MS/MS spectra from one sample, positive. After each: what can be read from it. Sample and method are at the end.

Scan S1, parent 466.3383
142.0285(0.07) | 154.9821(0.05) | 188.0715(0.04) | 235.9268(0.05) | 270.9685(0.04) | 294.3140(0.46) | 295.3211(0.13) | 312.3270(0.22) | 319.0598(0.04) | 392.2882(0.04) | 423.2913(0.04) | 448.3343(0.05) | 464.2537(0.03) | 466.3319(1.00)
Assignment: Tentative formulas, best first: C23H48NO8+ (56% of fragment height). The first would be C23H44O8 as [M+NH4]+. If C23H48NO8+: main product ions: 312.3270 C20H42NO+, 294.3140 C20H40N+, 188.0715 C11H10NO2+, 154.9821 C2H3O8+. tR 7.4 min.

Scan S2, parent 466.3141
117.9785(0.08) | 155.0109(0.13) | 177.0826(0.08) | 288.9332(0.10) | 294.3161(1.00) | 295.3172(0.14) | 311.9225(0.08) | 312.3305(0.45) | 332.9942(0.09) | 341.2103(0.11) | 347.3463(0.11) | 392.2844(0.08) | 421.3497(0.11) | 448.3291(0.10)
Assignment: Ion formula probably C24H45NNaO6+. tR 7.4 min.
Peak formulas, by exact mass: 117.9785 C2NO5+ | 294.3161 C20H40N+

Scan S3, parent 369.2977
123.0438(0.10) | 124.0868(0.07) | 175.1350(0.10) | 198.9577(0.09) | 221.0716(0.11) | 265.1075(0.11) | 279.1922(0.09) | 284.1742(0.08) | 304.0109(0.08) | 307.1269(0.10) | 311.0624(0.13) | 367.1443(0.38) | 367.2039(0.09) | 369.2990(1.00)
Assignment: Ion formula probably C22H41O4+. A better scan would help confirm this. tR 7.2 min.

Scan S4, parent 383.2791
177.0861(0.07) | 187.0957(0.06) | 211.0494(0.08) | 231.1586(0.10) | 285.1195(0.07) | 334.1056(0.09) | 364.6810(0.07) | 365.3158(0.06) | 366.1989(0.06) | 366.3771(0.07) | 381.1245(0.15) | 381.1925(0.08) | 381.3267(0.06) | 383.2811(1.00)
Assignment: Ion formula probably C22H39O5+. A better scan would help confirm this. tR 7.2 min.

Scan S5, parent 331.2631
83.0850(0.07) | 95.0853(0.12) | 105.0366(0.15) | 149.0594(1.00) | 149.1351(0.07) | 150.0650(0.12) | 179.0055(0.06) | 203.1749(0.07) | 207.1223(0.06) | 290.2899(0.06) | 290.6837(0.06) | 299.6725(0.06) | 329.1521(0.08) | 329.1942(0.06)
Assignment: Ion formula probably C22H35O2+. tR 7.2 min.
Peak formulas, by exact mass: 83.0850 C6H11+ | 95.0853 C7H11+ | 149.0594 C9H9O2+

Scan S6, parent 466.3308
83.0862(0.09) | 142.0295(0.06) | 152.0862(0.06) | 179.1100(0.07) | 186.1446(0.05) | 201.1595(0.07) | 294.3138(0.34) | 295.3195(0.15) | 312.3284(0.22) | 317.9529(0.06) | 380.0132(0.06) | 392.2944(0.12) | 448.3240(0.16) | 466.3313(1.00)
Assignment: Ion formula probably C23H49NO6P+. tR 7.3 min.

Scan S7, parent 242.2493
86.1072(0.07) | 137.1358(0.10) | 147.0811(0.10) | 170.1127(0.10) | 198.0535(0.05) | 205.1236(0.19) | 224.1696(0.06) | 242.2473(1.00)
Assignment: Ion formula probably C15H32NO+. A better scan would help confirm this. tR 7.4 min.

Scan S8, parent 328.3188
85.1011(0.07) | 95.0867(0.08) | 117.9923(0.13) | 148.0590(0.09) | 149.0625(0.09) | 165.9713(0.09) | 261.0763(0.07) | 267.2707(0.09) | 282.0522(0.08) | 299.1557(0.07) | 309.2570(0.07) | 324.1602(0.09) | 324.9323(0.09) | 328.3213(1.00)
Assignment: Ion formula probably C20H42NO2+. A better scan would help confirm this. tR 7.3 min.

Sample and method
Species: Homo sapiens
MS platform: impact
Preparation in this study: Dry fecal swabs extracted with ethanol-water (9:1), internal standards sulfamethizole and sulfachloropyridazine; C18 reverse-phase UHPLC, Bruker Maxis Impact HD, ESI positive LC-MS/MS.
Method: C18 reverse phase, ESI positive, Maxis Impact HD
Extract: ethanol-water (9:1)
Time: day 6
Material: feces
Clinical group: healthy
Title: Malawi Legume Study
Tags: Stool, metabolomics
Accession: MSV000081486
